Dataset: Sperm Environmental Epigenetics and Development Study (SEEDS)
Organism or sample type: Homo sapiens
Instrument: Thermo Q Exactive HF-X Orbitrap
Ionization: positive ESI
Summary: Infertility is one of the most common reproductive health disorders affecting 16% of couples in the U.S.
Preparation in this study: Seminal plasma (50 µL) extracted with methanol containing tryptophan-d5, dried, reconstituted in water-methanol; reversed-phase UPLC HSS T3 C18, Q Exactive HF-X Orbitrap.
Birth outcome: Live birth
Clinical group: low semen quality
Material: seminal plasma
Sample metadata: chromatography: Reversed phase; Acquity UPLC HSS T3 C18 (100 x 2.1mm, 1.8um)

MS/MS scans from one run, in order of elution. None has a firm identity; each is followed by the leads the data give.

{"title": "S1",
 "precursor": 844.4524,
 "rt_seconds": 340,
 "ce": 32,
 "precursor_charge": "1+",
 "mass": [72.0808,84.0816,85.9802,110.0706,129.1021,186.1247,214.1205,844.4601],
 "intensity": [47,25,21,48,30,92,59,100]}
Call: Small ions: 129.1021 C6H13N2O+, 72.0808 C4H10N+. No confident formula. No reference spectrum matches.

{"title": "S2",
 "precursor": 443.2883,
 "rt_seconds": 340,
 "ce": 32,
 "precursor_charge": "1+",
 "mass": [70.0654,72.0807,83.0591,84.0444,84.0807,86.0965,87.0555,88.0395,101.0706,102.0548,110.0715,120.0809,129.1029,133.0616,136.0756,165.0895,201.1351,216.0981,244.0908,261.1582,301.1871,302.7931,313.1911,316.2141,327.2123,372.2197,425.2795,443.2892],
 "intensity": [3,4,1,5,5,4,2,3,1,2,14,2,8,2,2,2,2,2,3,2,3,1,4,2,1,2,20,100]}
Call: Small ions: 136.0756 C8H10NO+, 129.1029 C6H13N2O+, 120.0809 C8H10N+, 110.0715 C5H8N3+, 102.0548 C4H8NO2+, 101.0706 C4H9N2O+, 88.0395 C3H6NO2+, 87.0555 C3H7N2O+, 86.0965 C5H12N+, 84.0807 C5H10N+, 84.0444 C4H6NO+, 72.0807 C4H10N+, 70.0654 C4H8N+. Possible markers: 110.0715 (histidine immonium), 86.0965 (leucine or isoleucine immonium), 84.0807 (lysine or pipecolate immonium). No confident formula. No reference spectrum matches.

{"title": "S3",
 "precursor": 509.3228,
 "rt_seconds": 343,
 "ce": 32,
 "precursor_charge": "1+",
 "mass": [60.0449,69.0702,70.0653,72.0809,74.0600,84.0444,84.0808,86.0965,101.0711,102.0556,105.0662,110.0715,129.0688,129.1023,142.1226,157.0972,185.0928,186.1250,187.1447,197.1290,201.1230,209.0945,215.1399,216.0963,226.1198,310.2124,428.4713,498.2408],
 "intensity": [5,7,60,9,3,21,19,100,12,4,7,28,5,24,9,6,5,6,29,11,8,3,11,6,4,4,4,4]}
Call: Small ions: 157.0972 C7H13N2O2+, 142.1226 C8H16NO+, 129.1023 C6H13N2O+, 110.0715 C5H8N3+, 105.0662 C3H9N2O2+, 101.0711 C4H9N2O+, 86.0965 C5H12N+, 84.0808 C5H10N+, 84.0444 C4H6NO+, 72.0809 C4H10N+, 70.0653 C4H8N+, 69.0702 C5H9+. Possible markers: 110.0715 (histidine immonium), 86.0965 (leucine or isoleucine immonium), 84.0808 (lysine or pipecolate immonium). Ranked ion formulas (unconfirmed): C27H45N2O7+ (90% of fragment height). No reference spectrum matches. The spectrum may be mixed.

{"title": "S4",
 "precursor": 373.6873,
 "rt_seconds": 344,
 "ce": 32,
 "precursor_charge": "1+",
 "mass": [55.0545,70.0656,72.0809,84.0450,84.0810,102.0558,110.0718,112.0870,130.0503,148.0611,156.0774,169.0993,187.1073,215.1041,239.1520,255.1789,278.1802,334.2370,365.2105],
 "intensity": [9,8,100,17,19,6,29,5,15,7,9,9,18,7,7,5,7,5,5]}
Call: Small ions: 156.0774 C6H10N3O2+, 130.0503 C5H8NO3+, 110.0718 C5H8N3+, 84.0810 C5H10N+, 84.0450 C4H6NO+, 72.0809 C4H10N+, 70.0656 C4H8N+, 55.0545 C4H7+. Possible markers: 110.0718 (histidine immonium), 84.0810 (lysine or pipecolate immonium), 84.0450 (glutamate or glutamine fragment). No confident formula. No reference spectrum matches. The spectrum may be mixed.

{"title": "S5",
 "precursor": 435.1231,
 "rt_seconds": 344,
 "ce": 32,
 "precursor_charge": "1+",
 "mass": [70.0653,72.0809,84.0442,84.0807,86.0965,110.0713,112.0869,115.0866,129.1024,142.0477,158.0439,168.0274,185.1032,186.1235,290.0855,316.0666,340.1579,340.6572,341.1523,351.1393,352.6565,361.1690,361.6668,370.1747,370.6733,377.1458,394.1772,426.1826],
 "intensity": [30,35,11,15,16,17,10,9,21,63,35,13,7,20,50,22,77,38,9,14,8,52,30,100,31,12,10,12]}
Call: Composition C15H20N6NaO8+; not identified further. Confidence 0.99.
Assigned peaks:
  70.0653 C4H8N+
  72.0809 C4H10N+
  84.0442 C4H6NO+
  84.0807 C5H10N+
  86.0965 C5H12N+
  110.0713 C5H8N3+
  112.0869 C5H10N3+
  115.0866 C5H11N2O+
  129.1024 C6H13N2O+
  142.0477 C4H9NNaO3+
  158.0439 C5H5N5Na+
  185.1032 C7H13N4O2+
  186.1235 C8H16N3O2+
  351.1393 C12H20N6NaO5+

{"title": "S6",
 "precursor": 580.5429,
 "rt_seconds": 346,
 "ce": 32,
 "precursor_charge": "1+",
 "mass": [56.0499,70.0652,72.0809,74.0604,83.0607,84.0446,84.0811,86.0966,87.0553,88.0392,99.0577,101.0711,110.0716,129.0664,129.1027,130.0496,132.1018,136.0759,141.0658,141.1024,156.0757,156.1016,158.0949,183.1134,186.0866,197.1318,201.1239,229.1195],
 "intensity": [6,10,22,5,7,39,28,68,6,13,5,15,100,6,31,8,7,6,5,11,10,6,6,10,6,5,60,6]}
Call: Small ions: 156.1016 C8H14NO2+, 141.1024 C7H13N2O+, 136.0759 C8H10NO+, 132.1018 C6H14NO2+, 130.0496 C5H8NO3+, 129.1027 C6H13N2O+, 129.0664 C5H9N2O2+, 110.0716 C5H8N3+, 101.0711 C4H9N2O+, 88.0392 C3H6NO2+, 87.0553 C3H7N2O+, 86.0966 C5H12N+, 84.0811 C5H10N+, 84.0446 C4H6NO+, 83.0607 C4H7N2+, 74.0604 C3H8NO+, 72.0809 C4H10N+, 70.0652 C4H8N+, 56.0499 C3H6N+. Possible markers: 110.0716 (histidine immonium), 86.0966 (leucine or isoleucine immonium), 84.0811 (lysine or pipecolate immonium). No confident formula. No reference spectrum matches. The spectrum may be mixed.

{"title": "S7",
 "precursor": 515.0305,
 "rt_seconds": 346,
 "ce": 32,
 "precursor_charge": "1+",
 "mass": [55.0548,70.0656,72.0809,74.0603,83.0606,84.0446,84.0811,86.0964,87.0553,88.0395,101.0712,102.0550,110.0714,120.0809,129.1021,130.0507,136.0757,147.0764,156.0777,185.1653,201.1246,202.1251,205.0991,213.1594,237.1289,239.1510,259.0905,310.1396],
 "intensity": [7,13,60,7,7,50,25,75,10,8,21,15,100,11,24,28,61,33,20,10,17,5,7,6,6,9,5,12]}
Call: Small ions: 147.0764 C5H11N2O3+, 136.0757 C8H10NO+, 129.1021 C6H13N2O+, 120.0809 C8H10N+, 110.0714 C5H8N3+, 102.0550 C4H8NO2+, 101.0712 C4H9N2O+, 88.0395 C3H6NO2+, 87.0553 C3H7N2O+, 86.0964 C5H12N+, 84.0811 C5H10N+, 84.0446 C4H6NO+, 83.0606 C4H7N2+, 74.0603 C3H8NO+, 72.0809 C4H10N+, 70.0656 C4H8N+, 55.0548 C4H7+. Possible markers: 136.0757 (tyrosine immonium), 110.0714 (histidine immonium), 86.0964 (leucine or isoleucine immonium). No confident formula. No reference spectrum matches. The spectrum may be mixed.

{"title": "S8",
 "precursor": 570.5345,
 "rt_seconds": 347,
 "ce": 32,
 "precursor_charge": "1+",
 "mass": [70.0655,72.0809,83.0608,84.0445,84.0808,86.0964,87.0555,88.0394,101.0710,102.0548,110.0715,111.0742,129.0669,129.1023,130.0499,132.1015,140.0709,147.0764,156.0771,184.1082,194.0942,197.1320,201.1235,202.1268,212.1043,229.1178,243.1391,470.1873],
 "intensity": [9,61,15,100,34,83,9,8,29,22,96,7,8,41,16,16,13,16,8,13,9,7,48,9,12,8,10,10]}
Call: Small ions: 156.0771 C6H10N3O2+, 147.0764 C5H11N2O3+, 140.0709 C7H10NO2+, 130.0499 C5H8NO3+, 129.1023 C6H13N2O+, 110.0715 C5H8N3+, 102.0548 C4H8NO2+, 101.0710 C4H9N2O+, 88.0394 C3H6NO2+, 87.0555 C3H7N2O+, 86.0964 C5H12N+, 84.0808 C5H10N+, 84.0445 C4H6NO+, 83.0608 C4H7N2+, 72.0809 C4H10N+, 70.0655 C4H8N+. Possible markers: 110.0715 (histidine immonium), 86.0964 (leucine or isoleucine immonium), 84.0808 (lysine or pipecolate immonium). No confident formula. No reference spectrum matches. The spectrum may be mixed.
